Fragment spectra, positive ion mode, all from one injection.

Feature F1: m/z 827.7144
81.0699 4 C6H9+
83.0858 5 C6H11+
85.1016 4 C6H13+
95.0856 9 C7H11+
97.1010 3 C7H13+
107.0855 2 C8H11+
109.1014 4 C8H13+
121.1018 2 C9H13+
135.1170 3 C10H15+
137.1322 2 C10H17+
239.2377 3 C16H31O+
253.1652 2 C11H25O6+
549.4889 11 C35H65O4+
551.5038 5
571.4667 12
573.4835 4 C35H66NaO4+
822.6332 2
827.7111 100 C51H96NaO6+ precursor
What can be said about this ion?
Ion formula C51H96NaO6+; adduct and structure open. RT = 10.7 min

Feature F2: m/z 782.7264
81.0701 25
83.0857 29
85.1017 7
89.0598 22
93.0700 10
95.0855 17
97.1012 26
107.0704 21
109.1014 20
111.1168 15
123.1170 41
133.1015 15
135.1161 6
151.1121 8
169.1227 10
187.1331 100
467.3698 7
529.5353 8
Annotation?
Small ions: 169.1227 C10H17O2+, 151.1121 C10H15O+, 133.1015 C10H13+, 123.1170 C9H15+, 111.1168 C8H15+, 109.1014 C8H13+, 107.0704 C4H11O3+, 97.1012 C7H13+, 95.0855 C7H11+, 93.0700 C7H9+, 89.0598 C4H9O2+, 85.1017 C6H13+, 83.0857 C6H11+, 81.0701 C6H9+. Possible markers: 89.0598 (polyethylene glycol unit). Formula: undetermined. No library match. RT = 12.0 min

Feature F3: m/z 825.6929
81.0700 6 C6H9+
83.0857 3 C6H11+
85.1015 4 C6H13+
91.9045 4
95.0857 10 C7H11+
97.1013 3 C7H13+
107.0863 2 C8H11+
109.1013 4 C8H13+
121.1017 2 C9H13+
123.1168 3 C9H15+
135.1174 3 C10H15+
231.9482 3
526.3740 2
547.4722 3
549.4877 7
569.4557 6 C35H62NaO4+
571.4653 11
825.6960 100 C51H94NaO6+ precursor
What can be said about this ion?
Ion formula C51H94NaO6+; adduct and structure open. This ion alone may not settle the call. RT = 12.5 min

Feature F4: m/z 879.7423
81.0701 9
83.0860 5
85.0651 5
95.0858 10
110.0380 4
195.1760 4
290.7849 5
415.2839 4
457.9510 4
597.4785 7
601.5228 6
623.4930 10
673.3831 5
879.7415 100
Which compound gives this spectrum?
Ion formula C55H100NaO6+; adduct and structure open. This scan alone may not settle the call. RT = 13.0 min

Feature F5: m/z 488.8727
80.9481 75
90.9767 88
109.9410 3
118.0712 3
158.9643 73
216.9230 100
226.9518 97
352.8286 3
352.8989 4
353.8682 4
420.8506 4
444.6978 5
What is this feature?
Likely inorganic or metal-containing ion. RT = 13.7 min

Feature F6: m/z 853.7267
81.0702 9 C6H9+
83.0856 8 C6H11+
85.1016 4 C6H13+
91.9051 3
92.0569 3
95.0857 11 C7H11+
97.1014 3 C7H13+
109.1014 5 C8H13+
123.1170 4 C9H15+
173.0527 3
282.7018 4
301.7571 4
357.0249 4
393.2202 4
448.7407 4
505.7236 4
597.4866 15 C37H66NaO4+
853.7278 100 C53H98NaO6+ precursor
Annotation?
Likely formula C53H98O6 ([M+Na]+, ion C53H98NaO6+). This scan alone may not settle the call. RT = 11.6 min

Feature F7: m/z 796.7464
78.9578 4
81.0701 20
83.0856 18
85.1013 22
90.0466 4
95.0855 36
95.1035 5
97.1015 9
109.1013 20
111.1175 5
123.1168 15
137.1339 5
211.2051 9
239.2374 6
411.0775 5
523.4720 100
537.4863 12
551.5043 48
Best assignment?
Small ions: 123.1168 C9H15+, 109.1013 C8H13+, 97.1015 C7H13+, 95.0855 C7H11+, 85.1013 C6H13+, 83.0856 C6H11+, 81.0701 C6H9+. Formula: undetermined. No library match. RT = 10.8 min

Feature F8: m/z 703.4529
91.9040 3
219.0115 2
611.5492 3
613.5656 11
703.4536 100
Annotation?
Ion formula probably C42H64NaO7+. This ion alone may not settle the call. RT = 10.6 min

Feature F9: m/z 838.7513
81.0702 17 C6H9+
83.0859 9 C6H11+
85.1014 12 C6H13+
93.0701 4 C7H9+
95.0857 28 C7H11+
97.1013 6 C7H13+
109.1013 17 C8H13+
121.1012 3
123.1169 9 C9H15+
135.1168 4
217.1955 6 C16H25+
235.2059 7 C16H27O+
239.2381 7 C16H31O+
313.2738 12 C19H37O3+
547.4728 49
551.5038 100 C35H67O4+
Best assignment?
Ion formula probably C51H100NO7+. RT = 10.6 min

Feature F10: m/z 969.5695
524.1809 4
525.1934 4
540.2141 4
583.2321 100
627.2198 4 C35H32N4NaO6+
659.2491 14 C36H36N4NaO7+
691.2742 55
969.5695 26 C57H78N4NaO8+ precursor
Best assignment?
Ion formula probably C57H78N4NaO8+. This ion alone may not settle the call. RT = 13.4 min

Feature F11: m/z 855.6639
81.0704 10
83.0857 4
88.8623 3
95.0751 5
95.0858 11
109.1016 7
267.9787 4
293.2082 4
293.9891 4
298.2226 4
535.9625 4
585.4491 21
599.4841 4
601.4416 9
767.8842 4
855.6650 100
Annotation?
Small ions: 109.1016 C8H13+, 95.0858 C7H11+, 83.0857 C6H11+, 81.0704 C6H9+. Formula: undetermined. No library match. RT = 12.5 min

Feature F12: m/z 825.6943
81.0700 7 C6H9+
83.0857 5 C6H11+
85.1014 2 C6H13+
93.0699 2 C7H9+
95.0856 8 C7H11+
97.1014 3 C7H13+
107.0851 1 C8H11+
109.1013 4 C8H13+
111.1170 2 C8H15+
121.1014 4 C9H13+
123.1172 1 C9H15+
135.1171 3 C10H15+
137.1328 1 C10H17+
547.4717 4
549.4872 11
569.4549 4 C35H62NaO4+
571.4701 13 C35H64NaO4+
825.6948 100 C51H94NaO6+ precursor
Annotation?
Ion formula probably C51H94NaO6+. RT = 13.4 min

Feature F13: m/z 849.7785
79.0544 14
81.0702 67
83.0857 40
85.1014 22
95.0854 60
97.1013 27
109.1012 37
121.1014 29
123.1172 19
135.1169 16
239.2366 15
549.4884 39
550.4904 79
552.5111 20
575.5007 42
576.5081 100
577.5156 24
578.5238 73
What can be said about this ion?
Ion formula C53H102NO6+; adduct and structure open. The selected precursor is its M+1 isotope peak. RT = 10.6 min

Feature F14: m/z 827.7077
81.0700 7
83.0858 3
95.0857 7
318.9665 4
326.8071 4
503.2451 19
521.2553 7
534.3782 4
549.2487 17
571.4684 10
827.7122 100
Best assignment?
Ion formula probably C51H96NaO6+. This scan alone may not settle the call. RT = 12.0 min

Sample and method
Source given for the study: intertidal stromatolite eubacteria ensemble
Acquired on: Q Exactive
Study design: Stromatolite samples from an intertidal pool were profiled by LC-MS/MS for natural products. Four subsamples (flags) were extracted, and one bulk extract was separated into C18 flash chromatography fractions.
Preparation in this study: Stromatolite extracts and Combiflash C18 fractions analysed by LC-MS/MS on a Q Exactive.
Sample: setting: intertidal pool
Title: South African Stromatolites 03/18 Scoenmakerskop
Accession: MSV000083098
